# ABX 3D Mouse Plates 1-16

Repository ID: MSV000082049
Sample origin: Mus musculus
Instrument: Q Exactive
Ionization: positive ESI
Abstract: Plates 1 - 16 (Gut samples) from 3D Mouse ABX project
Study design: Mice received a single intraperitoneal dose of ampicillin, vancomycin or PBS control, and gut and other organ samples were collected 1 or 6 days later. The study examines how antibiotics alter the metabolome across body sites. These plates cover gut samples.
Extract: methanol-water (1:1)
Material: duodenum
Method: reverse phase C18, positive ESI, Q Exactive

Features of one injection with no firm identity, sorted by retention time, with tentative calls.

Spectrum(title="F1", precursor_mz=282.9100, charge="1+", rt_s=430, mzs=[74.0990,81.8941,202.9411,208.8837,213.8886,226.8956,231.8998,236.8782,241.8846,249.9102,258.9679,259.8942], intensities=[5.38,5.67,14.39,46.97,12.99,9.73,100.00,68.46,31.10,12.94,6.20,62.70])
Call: Likely inorganic or metal-containing ion.

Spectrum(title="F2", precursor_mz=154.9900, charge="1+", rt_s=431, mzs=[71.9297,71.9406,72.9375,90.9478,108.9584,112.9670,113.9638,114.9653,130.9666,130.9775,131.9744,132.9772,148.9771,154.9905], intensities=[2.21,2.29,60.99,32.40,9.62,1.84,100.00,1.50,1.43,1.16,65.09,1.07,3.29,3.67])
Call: Likely inorganic or metal-containing ion.

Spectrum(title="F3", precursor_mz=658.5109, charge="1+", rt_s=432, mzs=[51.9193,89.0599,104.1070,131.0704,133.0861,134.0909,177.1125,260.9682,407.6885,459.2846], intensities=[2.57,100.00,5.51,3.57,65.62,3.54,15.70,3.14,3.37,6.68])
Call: Ion C33H72NO11+, likely [M+NH4]+ of C33H68O11; structure open. Likely class: Organooxygen compounds.
Fragment ions: 89.0599 C4H9O2+; 133.0861 C6H13O3+; 177.1125 C8H17O4+
Candidates for C33H68O11 [M+NH4]+, with the chance of each: C13-Alcohol-10-ethoxylate, CCCCCCCCCCCCCOCCOCCOCCOCCOCCOCCOCCOCCOCCOCCO, p=0.23; CCCCCCCCCCCC(C)OCCOCCOCCOCCOCCOCCOCCOCCOCCOCCO, p=0.20; CC(C)CCCCCCCCCCOCCOCCOCCOCCOCCOCCOCCOCCOCCOCCO, p=0.05; not listed, p=0.52

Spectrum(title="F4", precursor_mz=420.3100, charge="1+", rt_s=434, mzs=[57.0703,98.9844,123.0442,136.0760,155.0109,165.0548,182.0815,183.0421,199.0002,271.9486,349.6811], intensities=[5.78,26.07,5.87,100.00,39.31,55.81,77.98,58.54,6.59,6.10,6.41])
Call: Likely Tyr-C16:0, CCCCCCCCCCCCCCCC(=O)NC(Cc1ccc(O)cc1)C(=O)O or a close isomer (C25H41NO4, [M+H]+). Likely class: Carboxylic acids and derivatives.
Fragment ions: 57.0703 C4H9+; 123.0442 C7H7O2+; 136.0760 C8H10NO+; 165.0548 C9H9O3+; 182.0815 C9H12NO3+
Candidates for C25H41NO4 [M+H]+, with the chance of each: Tyr-C16:0, CCCCCCCCCCCCCCCC(=O)NC(Cc1ccc(O)cc1)C(=O)O, p=0.79; 2-amino-3-(4-hexadecanoyloxyphenyl)propanoic acid, CCCCCCCCCCCCCCCC(=O)Oc1ccc(CC(N)C(=O)O)cc1, p=0.04; not listed, p=0.17

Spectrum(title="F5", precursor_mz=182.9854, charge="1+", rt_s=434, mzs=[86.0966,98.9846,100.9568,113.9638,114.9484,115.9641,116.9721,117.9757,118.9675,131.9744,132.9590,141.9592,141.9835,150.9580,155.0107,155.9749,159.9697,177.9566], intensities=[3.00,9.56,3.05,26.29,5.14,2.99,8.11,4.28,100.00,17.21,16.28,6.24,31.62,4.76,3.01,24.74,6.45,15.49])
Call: Likely inorganic or metal-containing ion.

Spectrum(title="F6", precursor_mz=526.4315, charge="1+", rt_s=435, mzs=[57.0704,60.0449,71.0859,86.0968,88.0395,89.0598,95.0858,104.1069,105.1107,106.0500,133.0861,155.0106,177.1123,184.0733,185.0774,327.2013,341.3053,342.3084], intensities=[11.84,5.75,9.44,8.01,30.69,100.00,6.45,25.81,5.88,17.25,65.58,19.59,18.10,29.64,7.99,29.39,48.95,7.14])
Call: Best ion formula, uncertain: C27H60NO8+.
Fragment ions: 57.0704 C4H9+; 71.0859 C5H11+; 95.0858 C7H11+; 184.0733 C9H12O4+•; 327.2013 C14H31O8+

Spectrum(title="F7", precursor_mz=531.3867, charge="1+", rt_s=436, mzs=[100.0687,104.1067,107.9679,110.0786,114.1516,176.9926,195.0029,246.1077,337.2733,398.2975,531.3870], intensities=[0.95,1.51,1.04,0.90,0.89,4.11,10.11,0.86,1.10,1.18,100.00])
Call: Best ion formula, uncertain: C27H56NaO8+. Another ion of the same compound would help confirm this.

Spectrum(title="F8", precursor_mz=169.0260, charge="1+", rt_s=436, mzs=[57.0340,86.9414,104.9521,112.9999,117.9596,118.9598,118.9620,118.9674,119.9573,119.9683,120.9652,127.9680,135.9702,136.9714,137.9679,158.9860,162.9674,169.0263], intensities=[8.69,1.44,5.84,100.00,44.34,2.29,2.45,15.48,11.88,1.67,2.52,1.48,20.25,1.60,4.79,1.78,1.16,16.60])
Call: Ion C4H10O5P+, likely [M+H]+ of C4H9O5P; structure open. Likely class: Organic phosphoric acids and derivatives. This scan alone may not settle the call.
Fragment ions: 57.0340 C3H5O+; 112.9999 CH6O4P+ (loss of C3H4O); 169.0263 precursor
Candidates for C4H9O5P [M+H]+, with the chance of each: methyl oxiran-2-ylmethyl hydrogen phosphate, COP(=O)(O)OCC1CO1, p=0.12; COP1(=O)OCC(O)CO1, p=0.03; not listed, p=0.85
